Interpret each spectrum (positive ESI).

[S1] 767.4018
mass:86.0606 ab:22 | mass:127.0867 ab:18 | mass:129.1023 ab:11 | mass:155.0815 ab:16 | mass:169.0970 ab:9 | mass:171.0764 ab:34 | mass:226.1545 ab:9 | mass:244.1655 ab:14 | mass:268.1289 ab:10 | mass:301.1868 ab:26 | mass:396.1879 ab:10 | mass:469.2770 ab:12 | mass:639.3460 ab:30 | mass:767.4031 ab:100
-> Ion formula probably C33H55N10O11+. Elutes at 0.7 min.
Peak formulas, by exact mass: 86.0606 C4H8NO+; 127.0867 C6H11N2O+; 129.1023 C6H13N2O+; 155.0815 C7H11N2O2+; 169.0970 C8H13N2O2+; 171.0764 C7H11N2O3+; 226.1545 C11H20N3O2+; 244.1655 C11H22N3O3+; 268.1289 C12H18N3O4+; 301.1868 C13H25N4O4+; 639.3460 C28H47N8O9+ loss of C5H8N2O2; 767.4031 C33H55N10O11+ precursor

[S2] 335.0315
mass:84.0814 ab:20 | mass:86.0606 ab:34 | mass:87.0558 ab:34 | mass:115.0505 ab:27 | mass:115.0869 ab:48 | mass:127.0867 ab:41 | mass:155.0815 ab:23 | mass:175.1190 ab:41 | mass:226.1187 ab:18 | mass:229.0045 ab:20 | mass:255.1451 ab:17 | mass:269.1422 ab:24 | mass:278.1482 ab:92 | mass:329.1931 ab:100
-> Small ions: 127.0867 C6H11N2O+, 115.0869 C5H11N2O+, 115.0505 C4H7N2O2+, 87.0558 C3H7N2O+, 86.0606 C4H8NO+, 84.0814 C5H10N+. Possible markers: 84.0814 (lysine or pipecolate immonium). Elutes at 0.7 min.

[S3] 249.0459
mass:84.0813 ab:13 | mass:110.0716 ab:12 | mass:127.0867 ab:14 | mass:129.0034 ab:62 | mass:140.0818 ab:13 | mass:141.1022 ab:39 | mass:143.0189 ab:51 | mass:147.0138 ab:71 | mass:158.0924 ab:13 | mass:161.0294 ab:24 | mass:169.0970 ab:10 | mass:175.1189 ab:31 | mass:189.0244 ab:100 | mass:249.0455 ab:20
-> Ion formula probably C8H14N2O3PS+. Elutes at 0.7 min.

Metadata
Acquired on: Q Exactive
Run type: medium control
Medium: iron-supplemented medium
Extract: PPL SPE, not acidified
Dataset: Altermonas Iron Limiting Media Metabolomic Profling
